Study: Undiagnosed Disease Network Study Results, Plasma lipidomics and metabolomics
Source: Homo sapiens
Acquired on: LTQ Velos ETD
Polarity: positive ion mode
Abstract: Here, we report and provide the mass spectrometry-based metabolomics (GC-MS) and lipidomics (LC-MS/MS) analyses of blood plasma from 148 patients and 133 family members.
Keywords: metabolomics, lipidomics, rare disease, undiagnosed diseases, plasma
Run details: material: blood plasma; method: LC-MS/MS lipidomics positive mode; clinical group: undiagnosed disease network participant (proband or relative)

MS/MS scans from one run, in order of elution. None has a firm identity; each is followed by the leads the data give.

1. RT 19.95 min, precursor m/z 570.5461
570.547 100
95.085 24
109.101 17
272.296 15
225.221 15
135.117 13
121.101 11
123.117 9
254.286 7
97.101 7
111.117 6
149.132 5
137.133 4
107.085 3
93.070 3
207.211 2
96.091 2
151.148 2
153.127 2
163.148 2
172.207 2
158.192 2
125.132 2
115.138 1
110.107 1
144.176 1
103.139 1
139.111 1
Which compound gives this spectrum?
Low-mass fragments fit 163.148 C12H19+, 153.127 C10H17O+, 151.148 C11H19+, 149.132 C11H17+, 137.133 C10H17+, 135.117 C10H15+, 125.132 C9H17+, 123.117 C9H15+, 121.101 C9H13+, 111.117 C8H15+, 109.101 C8H13+, 107.085 C8H11+, 97.101 C7H13+, 95.085 C7H11+, 93.070 C7H9+. Formula: undetermined. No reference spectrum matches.

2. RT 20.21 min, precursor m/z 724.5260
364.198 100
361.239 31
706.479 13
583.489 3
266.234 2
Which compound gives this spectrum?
Best ion formula, uncertain: C41H75NO7P+. This scan alone may not settle the call.

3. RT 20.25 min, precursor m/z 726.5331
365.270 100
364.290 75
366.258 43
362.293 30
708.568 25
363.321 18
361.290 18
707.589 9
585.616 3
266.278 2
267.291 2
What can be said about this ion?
Best ion formula, uncertain: C41H75NO7P+. The selected precursor is its M+2 isotope peak.

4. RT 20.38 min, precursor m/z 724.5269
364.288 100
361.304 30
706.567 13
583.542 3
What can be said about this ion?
Ion formula C41H75NO7P+; adduct and structure open. Likely class: Glycerophospholipids. This scan alone may not settle the call. Confidence 0.98.

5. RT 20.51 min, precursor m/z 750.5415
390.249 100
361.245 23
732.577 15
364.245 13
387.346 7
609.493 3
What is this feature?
Best ion formula, uncertain: C43H77NO7P+. This scan alone may not settle the call.

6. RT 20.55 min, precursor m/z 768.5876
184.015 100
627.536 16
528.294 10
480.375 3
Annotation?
Probably PC O-36:4, C44H82NO7P, as [M+H]+. Confidence 0.78.
Assigned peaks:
  184.015 C7H7NO3P+
  627.536 C41H71O4+

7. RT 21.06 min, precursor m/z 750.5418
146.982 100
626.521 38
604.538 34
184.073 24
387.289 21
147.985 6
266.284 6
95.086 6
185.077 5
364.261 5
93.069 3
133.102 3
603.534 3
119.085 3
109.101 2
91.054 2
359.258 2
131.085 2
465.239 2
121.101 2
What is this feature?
Ion formula C43H77NO7P+; adduct and structure open.

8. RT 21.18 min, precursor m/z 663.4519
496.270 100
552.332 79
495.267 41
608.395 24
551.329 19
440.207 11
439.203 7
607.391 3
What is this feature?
[M+H]+ of C42H63O4P, probably Tris(2,4-di-tert-butylphenyl)phosphate, CC(C)(C)c1ccc(OP(=O)(Oc2ccc(C(C)(C)C)cc2C(C)(C)C)Oc2ccc(C(C)(C)C)cc2C(C)(C)C)c(C(C)(C)C)c1.

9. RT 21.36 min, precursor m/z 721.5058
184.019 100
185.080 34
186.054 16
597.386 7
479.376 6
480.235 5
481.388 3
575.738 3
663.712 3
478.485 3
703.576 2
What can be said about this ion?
Best ion formula, uncertain: C38H73O12+. This scan alone may not settle the call. Much of the strong signal is not assigned to this ion.

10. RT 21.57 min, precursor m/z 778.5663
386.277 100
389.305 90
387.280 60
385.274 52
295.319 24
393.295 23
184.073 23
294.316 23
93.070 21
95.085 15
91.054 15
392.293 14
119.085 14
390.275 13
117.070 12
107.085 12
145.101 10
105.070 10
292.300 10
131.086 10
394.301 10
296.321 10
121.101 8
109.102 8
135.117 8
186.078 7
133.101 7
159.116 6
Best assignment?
Low-mass fragments fit 159.116 C12H15+, 145.101 C11H13+, 135.117 C10H15+, 133.101 C10H13+, 131.086 C10H11+, 121.101 C9H13+, 119.085 C9H11+, 117.070 C9H9+, 109.102 C8H13+, 107.085 C8H11+, 105.070 C8H9+, 95.085 C7H11+, 93.070 C7H9+, 91.054 C7H7+. Formula: undetermined. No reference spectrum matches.

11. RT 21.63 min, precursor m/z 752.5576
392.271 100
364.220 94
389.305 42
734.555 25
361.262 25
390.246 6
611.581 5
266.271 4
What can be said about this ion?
Best ion formula, uncertain: C43H79NO7P+. Confidence 0.50.
Assigned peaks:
  361.262 C22H35NO3+•
  389.305 C25H41O3+

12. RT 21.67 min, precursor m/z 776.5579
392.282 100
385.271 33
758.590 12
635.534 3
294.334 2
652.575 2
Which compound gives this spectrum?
Best ion formula, uncertain: C45H79NO7P+. Likely class: Glycerophospholipids. Confidence 0.82.
Assigned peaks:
  385.271 C18H42O6P+

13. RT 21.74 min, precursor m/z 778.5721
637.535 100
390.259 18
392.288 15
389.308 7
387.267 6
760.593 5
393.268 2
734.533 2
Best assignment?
Best ion formula, uncertain: C45H81NO7P+. Confidence 0.73.

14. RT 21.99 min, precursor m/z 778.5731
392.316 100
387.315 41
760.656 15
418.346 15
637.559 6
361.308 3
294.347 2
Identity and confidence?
Probably PE O-40:6, C45H80NO7P, as [M+H]+. This scan alone may not settle the call. Confidence 0.75.
Assigned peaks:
  392.316 C24H42NO3+

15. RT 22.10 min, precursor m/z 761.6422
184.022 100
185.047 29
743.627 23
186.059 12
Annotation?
Best ion formula, uncertain: C43H88N2O6P+. The selected precursor is its M+2 isotope peak.
